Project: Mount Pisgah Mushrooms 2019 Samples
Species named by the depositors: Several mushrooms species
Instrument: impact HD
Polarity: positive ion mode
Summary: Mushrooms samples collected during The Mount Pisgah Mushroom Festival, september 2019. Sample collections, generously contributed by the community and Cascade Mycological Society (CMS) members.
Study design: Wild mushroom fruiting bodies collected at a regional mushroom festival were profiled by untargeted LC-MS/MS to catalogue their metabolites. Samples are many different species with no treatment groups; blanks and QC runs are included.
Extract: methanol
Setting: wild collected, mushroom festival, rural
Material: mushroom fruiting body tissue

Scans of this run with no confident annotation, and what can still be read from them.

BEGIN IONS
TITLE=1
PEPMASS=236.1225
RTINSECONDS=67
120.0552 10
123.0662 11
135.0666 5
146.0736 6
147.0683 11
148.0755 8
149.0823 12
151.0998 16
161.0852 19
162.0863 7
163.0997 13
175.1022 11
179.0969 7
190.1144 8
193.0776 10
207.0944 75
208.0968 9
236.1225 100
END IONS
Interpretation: Low-mass fragments fit 120.0552 C6H6N3+. Tentative formulas, best first: C12H18N3S+ 0.20. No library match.

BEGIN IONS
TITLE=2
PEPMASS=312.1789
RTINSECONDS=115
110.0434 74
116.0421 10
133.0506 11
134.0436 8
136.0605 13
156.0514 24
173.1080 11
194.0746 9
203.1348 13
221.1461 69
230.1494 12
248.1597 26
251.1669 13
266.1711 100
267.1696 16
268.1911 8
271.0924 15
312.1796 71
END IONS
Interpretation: Formula: undetermined. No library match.

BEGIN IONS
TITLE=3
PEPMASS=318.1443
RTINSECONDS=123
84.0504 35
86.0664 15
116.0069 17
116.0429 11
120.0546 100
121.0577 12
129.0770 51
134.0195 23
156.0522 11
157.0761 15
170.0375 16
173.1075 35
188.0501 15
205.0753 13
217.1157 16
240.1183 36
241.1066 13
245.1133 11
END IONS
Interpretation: Low-mass fragments fit 173.1075 C11H13N2+, 157.0761 C10H9N2+. Formula: undetermined. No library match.

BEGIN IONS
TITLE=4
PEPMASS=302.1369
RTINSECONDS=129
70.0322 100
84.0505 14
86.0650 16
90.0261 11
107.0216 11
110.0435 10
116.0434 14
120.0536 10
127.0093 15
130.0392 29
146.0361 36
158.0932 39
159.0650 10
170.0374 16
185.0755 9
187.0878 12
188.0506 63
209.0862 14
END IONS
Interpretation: Low-mass fragments fit 130.0392 C7H4N3+. Formula: undetermined. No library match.

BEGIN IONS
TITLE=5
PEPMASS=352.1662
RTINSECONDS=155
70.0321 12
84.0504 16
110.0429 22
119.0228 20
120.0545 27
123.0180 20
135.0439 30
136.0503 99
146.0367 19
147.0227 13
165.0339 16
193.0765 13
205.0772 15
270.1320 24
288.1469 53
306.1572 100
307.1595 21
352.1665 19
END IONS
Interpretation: Tentative composition C20H22N3O3+.

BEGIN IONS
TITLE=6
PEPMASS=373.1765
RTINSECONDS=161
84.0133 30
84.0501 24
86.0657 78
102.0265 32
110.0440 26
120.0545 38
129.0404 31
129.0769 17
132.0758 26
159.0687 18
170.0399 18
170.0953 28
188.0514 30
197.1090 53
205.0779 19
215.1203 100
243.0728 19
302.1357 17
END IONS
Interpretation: Mass differences fit C8H13NO5 to 170.0953. Formula: undetermined. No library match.

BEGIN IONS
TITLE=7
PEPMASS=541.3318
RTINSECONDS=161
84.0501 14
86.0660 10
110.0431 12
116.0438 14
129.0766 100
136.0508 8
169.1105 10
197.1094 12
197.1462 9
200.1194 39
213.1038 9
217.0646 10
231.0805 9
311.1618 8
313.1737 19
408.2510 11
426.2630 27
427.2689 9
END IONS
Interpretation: Formula: undetermined. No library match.

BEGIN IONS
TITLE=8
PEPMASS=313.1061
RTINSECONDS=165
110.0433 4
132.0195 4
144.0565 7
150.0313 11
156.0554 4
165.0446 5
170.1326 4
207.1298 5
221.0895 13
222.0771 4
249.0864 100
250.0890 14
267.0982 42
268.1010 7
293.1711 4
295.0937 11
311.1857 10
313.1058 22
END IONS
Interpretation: Mass differences fit H2O to 295.0937. Formula: undetermined. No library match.

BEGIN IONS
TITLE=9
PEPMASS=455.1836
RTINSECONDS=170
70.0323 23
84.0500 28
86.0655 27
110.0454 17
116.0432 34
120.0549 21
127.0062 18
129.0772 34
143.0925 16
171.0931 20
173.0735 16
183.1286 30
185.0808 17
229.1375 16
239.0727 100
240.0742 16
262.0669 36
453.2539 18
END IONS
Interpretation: Low-mass fragments fit 143.0925 C5H11N4O+, 120.0549 C6H6N3+. Formula: undetermined. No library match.

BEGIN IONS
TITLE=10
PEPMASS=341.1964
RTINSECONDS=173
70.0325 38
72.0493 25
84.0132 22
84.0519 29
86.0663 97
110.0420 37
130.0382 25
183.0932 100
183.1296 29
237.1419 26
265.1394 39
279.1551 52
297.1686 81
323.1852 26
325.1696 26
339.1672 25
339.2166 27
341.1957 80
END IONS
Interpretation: Mass differences fit H2O to 323.1852. Formula: undetermined. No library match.

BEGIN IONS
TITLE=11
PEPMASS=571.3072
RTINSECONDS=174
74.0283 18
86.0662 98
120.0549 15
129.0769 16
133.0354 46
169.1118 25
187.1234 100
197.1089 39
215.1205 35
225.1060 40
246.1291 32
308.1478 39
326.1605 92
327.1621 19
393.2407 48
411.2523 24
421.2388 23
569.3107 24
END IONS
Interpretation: Low-mass fragments fit 120.0549 C6H6N3+. Formula: undetermined. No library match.

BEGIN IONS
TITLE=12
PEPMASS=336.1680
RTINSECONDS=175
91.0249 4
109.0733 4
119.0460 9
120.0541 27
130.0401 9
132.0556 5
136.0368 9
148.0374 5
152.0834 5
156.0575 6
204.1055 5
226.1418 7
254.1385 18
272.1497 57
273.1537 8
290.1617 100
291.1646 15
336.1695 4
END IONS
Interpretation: Mass differences fit CH2O2 to 290.1617. Formula: undetermined. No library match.

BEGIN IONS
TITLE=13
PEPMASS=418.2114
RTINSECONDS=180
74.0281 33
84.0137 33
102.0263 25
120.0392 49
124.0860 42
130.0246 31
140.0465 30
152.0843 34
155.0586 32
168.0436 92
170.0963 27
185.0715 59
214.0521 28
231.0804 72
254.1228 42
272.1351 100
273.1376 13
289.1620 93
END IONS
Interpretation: Low-mass fragments fit 170.0963 C12H12N+. Formula: undetermined. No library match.

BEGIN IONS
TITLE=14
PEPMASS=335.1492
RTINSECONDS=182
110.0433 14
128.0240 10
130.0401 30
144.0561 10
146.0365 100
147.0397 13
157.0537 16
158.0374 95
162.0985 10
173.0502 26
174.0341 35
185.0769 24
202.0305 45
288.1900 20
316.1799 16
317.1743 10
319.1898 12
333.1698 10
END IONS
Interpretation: Formula: undetermined. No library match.

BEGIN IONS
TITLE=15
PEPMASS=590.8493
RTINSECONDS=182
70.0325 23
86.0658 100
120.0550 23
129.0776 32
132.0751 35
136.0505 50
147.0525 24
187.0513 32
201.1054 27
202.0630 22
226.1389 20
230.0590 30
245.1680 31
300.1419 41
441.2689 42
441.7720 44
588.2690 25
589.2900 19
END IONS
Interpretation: Low-mass fragments fit 120.0550 C6H6N3+. Formula: undetermined. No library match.

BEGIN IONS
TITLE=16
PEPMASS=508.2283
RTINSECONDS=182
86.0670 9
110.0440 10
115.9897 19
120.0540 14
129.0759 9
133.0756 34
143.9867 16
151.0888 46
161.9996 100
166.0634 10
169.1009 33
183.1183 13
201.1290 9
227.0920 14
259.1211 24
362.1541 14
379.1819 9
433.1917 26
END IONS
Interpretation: Low-mass fragments fit 169.1009 C13H13+, 133.0756 C8H9N2+. Formula: undetermined. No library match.

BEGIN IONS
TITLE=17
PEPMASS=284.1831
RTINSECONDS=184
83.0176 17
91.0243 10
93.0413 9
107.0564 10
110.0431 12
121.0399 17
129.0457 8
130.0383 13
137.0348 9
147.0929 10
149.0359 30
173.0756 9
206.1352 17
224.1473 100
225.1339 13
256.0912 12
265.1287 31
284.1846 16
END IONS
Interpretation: Mass differences fit C6H6 to 206.1352. Formula: undetermined. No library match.

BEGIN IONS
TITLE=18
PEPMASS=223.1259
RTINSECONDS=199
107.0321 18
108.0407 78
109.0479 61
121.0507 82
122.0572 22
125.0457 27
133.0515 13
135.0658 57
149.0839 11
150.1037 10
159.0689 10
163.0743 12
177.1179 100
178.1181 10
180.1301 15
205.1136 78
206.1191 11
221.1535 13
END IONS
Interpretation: Formula: undetermined. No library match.

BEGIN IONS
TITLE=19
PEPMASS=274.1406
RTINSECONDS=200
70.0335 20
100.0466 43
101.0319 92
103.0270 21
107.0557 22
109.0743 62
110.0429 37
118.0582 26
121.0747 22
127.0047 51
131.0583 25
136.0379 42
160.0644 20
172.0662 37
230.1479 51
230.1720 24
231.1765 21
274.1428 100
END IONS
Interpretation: Formula: undetermined. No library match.

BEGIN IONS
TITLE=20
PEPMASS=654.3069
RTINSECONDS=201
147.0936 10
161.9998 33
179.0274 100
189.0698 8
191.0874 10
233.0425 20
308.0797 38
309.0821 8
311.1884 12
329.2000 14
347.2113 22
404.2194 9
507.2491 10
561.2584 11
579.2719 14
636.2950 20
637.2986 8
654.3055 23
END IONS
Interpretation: Mass differences fit H2O to 636.2950, C2H5NO2 to 579.2719. Formula: undetermined. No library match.

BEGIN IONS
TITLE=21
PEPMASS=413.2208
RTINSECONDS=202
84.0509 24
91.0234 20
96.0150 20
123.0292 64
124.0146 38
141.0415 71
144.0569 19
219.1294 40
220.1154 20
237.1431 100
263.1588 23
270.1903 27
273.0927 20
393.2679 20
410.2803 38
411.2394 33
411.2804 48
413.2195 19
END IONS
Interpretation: Formula: undetermined. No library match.

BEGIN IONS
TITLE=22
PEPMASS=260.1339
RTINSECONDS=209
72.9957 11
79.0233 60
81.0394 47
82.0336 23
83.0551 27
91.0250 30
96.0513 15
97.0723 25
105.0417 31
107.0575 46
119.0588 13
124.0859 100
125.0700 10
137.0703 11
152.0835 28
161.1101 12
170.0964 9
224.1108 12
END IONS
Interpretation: Formula: undetermined. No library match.

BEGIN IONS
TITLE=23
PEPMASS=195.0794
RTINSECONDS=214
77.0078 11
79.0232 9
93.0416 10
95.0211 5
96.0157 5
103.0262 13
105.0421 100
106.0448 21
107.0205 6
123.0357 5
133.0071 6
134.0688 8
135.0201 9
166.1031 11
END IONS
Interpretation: Tentative formulas, best first: C6H15N2O3S+ 0.11. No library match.

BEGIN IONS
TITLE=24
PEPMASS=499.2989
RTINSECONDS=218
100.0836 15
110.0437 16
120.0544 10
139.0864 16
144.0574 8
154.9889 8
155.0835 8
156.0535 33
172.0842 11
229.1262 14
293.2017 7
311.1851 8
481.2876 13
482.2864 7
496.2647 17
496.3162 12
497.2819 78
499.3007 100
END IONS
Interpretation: Mass differences fit H2O to 481.2876. Formula: undetermined. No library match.

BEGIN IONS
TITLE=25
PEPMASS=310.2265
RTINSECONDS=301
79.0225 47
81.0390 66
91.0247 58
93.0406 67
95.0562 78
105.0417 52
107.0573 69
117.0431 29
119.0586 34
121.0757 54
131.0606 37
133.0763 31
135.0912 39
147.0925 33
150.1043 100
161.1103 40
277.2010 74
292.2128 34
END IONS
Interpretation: Low-mass fragments fit 135.0912 C8H11N2+, 133.0763 C8H9N2+, 131.0606 C8H7N2+, 121.0757 C7H9N2+. Formula: undetermined. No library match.
